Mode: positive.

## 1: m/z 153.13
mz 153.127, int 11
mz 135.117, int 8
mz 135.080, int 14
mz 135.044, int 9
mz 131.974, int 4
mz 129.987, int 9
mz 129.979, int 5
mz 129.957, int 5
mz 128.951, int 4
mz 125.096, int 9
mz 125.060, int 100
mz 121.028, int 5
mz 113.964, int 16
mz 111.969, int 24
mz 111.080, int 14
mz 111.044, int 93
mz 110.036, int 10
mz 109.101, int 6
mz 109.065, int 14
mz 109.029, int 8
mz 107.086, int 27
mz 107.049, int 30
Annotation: No formula scored well. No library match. Elutes at 0.5 min.

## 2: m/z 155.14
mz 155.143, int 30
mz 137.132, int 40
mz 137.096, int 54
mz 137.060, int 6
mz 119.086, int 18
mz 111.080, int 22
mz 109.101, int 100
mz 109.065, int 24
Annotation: Small ions: 109.101 C8H13+. No formula scored well. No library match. Elutes at 0.4 min.

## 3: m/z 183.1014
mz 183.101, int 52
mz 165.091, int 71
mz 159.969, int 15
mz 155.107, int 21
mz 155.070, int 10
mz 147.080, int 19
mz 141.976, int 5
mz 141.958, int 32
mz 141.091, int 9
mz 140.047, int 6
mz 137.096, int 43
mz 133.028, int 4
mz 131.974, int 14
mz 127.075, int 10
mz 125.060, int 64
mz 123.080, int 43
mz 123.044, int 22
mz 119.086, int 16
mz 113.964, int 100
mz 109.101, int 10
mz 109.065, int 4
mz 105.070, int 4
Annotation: Small ions: 155.107 C9H15O2+, 155.070 C8H11O3+, 141.091 C8H13O2+, 137.096 C9H13O+, 127.075 C7H11O2+, 125.060 C7H9O2+, 123.080 C8H11O+, 123.044 C7H7O2+, 119.086 C9H11+, 109.101 C8H13+. No formula scored well. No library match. Elutes at 0.6 min.

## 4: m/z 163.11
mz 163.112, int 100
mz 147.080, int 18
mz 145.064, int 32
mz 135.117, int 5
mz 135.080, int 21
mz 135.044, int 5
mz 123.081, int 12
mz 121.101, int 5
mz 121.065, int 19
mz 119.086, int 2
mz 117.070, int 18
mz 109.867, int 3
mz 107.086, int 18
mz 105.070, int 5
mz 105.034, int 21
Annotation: Small ions: 135.117 C10H15+, 135.080 C9H11O+, 123.081 C8H11O+, 121.065 C8H9O+, 119.086 C9H11+, 117.070 C9H9+, 107.086 C8H11+, 105.070 C8H9+. No formula scored well. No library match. Elutes at 0.4 min.

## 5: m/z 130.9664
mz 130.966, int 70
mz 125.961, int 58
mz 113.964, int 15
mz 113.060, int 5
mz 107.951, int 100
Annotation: Likely inorganic or metal-containing ion. Elutes at 0.6 min.

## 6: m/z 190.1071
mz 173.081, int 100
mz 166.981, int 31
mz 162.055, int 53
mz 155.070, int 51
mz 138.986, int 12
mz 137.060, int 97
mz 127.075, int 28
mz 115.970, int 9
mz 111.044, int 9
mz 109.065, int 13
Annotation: Small ions: 173.081 C8H13O4+, 127.075 C7H11O2+. No formula scored well. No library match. Elutes at 0.6 min.

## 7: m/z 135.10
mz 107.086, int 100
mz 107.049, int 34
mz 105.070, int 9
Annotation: No formula scored well. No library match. Elutes at 0.4 min.

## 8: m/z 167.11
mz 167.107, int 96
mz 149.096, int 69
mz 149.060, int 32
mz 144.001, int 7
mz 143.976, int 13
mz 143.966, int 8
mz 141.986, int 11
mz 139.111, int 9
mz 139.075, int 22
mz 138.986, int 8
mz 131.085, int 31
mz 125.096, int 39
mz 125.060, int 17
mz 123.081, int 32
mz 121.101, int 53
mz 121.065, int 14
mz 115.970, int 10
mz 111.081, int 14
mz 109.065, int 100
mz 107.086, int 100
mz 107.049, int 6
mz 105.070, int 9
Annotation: No formula scored well. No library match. Elutes at 0.6 min.

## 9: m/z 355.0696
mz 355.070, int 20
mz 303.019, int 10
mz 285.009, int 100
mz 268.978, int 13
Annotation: Likely siloxane background ion. Elutes at 0.4 min.

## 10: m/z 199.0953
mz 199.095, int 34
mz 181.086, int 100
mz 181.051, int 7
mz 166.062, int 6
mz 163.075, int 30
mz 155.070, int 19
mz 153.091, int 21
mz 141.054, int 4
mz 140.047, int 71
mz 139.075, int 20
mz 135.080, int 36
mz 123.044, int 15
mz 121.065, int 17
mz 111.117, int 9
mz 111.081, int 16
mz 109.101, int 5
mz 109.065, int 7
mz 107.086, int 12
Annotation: Small ions: 155.070 C8H11O3+, 135.080 C9H11O+, 123.044 C7H7O2+, 121.065 C8H9O+, 111.117 C8H15+, 111.081 C7H11O+, 109.101 C8H13+, 109.065 C7H9O+, 107.086 C8H11+. No formula scored well. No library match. Elutes at 0.6 min.

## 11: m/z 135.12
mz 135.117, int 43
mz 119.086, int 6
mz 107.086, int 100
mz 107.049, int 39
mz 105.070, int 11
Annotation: No formula scored well. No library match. Elutes at 0.5 min.

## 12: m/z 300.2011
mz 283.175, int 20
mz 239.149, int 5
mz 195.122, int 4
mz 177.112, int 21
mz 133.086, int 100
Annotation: No formula scored well. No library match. Elutes at 0.6 min.

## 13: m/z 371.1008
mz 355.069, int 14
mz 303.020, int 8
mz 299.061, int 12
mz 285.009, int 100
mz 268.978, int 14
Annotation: Likely siloxane background ion. Elutes at 0.5 min.

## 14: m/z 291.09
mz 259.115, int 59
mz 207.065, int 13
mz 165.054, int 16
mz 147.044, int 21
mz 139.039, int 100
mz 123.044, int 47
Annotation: Small ions: 139.039 C7H7O3+, 123.044 C7H7O2+. No formula scored well. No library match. Elutes at 0.6 min.

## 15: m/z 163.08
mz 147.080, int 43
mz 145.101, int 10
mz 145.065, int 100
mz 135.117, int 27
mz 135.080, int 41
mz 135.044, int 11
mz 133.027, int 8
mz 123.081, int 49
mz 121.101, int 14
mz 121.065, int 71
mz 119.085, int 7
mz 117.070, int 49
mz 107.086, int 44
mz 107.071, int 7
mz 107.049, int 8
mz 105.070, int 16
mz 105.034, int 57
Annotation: No formula scored well. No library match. Elutes at 0.5 min.

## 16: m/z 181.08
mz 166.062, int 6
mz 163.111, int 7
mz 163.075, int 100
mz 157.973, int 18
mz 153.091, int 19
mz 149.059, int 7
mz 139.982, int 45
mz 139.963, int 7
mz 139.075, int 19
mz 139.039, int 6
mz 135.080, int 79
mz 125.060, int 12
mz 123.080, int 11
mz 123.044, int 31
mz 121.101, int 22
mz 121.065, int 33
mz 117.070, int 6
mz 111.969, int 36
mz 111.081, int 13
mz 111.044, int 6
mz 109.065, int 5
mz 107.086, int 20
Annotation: Small ions: 117.070 C9H9+, 107.086 C8H11+. No formula scored well. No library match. Elutes at 0.6 min.

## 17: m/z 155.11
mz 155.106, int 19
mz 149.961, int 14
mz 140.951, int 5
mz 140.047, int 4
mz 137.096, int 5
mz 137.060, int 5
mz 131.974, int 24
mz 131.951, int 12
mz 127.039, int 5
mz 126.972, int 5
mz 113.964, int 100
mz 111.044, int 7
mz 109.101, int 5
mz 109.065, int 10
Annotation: No formula scored well. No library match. Elutes at 0.5 min.

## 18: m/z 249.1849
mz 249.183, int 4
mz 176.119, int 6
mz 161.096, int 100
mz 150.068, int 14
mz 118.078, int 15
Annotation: No formula scored well. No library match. Elutes at 0.4 min.

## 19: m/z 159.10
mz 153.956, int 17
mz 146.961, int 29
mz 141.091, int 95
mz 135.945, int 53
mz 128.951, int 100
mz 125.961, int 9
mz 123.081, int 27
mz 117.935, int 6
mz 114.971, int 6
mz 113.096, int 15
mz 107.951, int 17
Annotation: Small ions: 141.091 C8H13O2+, 113.096 C7H13O+. No formula scored well. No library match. Elutes at 0.6 min.

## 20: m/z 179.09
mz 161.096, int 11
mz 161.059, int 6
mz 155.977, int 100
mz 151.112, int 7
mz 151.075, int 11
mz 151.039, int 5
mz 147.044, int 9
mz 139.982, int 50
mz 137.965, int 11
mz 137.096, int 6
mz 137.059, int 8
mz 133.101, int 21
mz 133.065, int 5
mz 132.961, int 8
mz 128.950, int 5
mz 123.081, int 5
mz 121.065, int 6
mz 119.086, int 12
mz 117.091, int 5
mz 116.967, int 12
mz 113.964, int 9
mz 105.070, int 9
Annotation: Small ions: 133.101 C10H13+, 119.086 C9H11+, 117.091 C6H13O2+, 105.070 C8H9+. No formula scored well. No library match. Elutes at 0.5 min.

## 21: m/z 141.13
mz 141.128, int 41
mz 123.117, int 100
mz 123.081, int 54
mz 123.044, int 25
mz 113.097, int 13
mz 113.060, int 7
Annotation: No formula scored well. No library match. Elutes at 0.4 min.

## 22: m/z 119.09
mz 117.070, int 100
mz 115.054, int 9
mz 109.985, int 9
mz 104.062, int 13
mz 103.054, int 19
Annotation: No formula scored well. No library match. Elutes at 0.5 min.

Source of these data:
Organisms in the study include: Homo sapiens, Felis catus
MS platform: qExactive
Extract: 70% methanol swab extract
Method: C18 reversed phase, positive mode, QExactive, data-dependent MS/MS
Dataset: Fermentation Festival Samples GNPS
Tags: Fermentation
MassIVE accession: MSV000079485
